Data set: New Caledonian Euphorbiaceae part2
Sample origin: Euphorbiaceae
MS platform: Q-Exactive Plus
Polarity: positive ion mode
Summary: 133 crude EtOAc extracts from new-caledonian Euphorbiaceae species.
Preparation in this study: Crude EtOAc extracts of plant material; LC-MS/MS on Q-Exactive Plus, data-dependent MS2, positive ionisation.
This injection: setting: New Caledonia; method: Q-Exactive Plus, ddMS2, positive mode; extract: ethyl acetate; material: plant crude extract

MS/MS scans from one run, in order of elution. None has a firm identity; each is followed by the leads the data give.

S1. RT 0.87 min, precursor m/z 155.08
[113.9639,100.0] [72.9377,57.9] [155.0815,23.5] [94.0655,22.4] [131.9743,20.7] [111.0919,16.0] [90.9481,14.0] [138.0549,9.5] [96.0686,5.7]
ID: By mass alone: 138.0549 C7H8NO2+, 111.0919 C6H11N2+, 94.0655 C6H8N+.

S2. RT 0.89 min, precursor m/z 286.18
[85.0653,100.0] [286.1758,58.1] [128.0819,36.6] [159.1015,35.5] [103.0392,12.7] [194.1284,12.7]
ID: By mass alone: 85.0653 C5H9O+.

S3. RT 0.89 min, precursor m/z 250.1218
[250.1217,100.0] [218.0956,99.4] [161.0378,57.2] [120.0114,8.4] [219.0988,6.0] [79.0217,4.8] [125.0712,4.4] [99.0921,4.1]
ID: Not annotated.

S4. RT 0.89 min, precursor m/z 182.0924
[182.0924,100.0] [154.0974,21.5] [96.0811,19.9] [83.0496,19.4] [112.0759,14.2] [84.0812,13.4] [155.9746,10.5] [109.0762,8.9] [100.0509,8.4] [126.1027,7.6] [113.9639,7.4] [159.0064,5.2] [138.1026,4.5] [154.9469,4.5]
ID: By mass alone: 154.0974 C7H12N3O+, 138.1026 C7H12N3+, 126.1027 C6H12N3+, 112.0759 C6H10NO+, 109.0762 C6H9N2+, 100.0509 C3H6N3O+, 96.0811 C6H10N+, 84.0812 C5H10N+, 83.0496 C5H7O+. Often a marker: 84.0812 (lysine or pipecolate immonium); isomers are possible.

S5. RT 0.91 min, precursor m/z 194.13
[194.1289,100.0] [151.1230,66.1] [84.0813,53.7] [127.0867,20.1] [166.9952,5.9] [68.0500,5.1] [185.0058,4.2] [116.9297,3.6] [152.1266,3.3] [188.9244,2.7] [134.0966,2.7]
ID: By mass alone: 151.1230 C9H15N2+, 127.0867 C6H11N2O+, 84.0813 C5H10N+, 68.0500 C4H6N+. Often a marker: 84.0813 (lysine or pipecolate immonium); isomers are possible.

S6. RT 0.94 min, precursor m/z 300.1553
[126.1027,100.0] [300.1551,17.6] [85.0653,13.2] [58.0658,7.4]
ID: By mass alone: 126.1027 C6H12N3+, 85.0653 C5H9O+.

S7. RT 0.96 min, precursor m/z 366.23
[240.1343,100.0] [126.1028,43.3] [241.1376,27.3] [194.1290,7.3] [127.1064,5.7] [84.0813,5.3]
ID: By mass alone: 126.1028 C6H12N3+, 84.0813 C5H10N+.

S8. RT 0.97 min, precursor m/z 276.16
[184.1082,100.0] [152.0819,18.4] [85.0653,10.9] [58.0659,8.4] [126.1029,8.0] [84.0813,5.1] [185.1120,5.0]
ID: By mass alone: 126.1029 C6H12N3+, 85.0653 C5H9O+, 84.0813 C5H10N+.
